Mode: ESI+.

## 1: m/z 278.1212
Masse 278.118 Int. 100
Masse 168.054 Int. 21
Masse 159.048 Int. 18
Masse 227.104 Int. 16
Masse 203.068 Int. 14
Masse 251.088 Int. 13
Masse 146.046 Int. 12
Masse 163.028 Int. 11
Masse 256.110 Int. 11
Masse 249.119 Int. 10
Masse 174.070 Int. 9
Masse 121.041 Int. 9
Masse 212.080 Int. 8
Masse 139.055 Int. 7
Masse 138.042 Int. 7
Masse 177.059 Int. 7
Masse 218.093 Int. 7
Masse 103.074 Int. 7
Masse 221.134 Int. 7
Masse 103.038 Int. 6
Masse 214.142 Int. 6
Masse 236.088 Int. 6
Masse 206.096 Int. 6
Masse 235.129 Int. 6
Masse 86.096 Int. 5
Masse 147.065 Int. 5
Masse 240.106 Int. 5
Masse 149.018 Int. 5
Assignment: Fragments with one fitting formula: 103.038 C4H7O3+, 86.096 C5H12N+. Possible markers: 86.096 (leucine or isoleucine immonium). tR 181 s.

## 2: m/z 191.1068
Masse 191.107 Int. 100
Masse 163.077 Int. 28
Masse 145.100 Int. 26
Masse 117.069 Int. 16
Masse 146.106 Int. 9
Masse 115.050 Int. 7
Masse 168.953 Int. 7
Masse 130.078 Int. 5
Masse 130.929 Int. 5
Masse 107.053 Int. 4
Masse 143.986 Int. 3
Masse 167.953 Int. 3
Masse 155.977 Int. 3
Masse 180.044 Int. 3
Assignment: Ion formula C12H15O2+; adduct and structure open. May be an in-source fragment. tR 227 s.

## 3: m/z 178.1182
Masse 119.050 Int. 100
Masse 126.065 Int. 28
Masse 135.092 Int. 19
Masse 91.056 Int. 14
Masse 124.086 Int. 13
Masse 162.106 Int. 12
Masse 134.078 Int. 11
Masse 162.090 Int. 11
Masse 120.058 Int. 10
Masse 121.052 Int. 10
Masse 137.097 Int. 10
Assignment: Precursor loses 3 H2O to 124.086. tR 582 s.

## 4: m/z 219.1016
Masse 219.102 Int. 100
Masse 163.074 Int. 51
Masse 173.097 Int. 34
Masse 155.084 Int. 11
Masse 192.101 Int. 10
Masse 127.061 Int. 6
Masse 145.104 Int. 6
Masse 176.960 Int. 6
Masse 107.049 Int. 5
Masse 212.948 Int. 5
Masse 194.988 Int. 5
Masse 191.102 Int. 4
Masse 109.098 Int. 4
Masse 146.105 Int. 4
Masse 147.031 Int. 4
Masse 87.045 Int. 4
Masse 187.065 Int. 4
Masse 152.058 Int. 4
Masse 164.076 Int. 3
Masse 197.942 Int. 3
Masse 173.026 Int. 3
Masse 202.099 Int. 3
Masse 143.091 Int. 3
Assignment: Ion C13H15O3+, likely [M+H]+ of C13H14O3; structure open. This scan alone may not settle the call. tR 227 s.
Assigned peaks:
107.049 = C7H7O+
163.074 = C10H11O2+ (C3H4O lost)
173.097 = C12H13O+ (CH2O2 lost)
219.102 = C13H15O3+ precursor
Chance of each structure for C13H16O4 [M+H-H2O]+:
Ibuprofen carboxy acid, CC(Cc1ccc(C(C)C(=O)O)cc1)C(=O)O (0.10)
something else (0.90)

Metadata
Organism or sample type: Homo sapiens
Acquired on: maXis impact HD
Material: stool (fecal swab)
Method: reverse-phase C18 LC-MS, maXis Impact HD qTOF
Extract: 90% ethanol-water
Data set: American Gut Phase 1 - Metabolomics
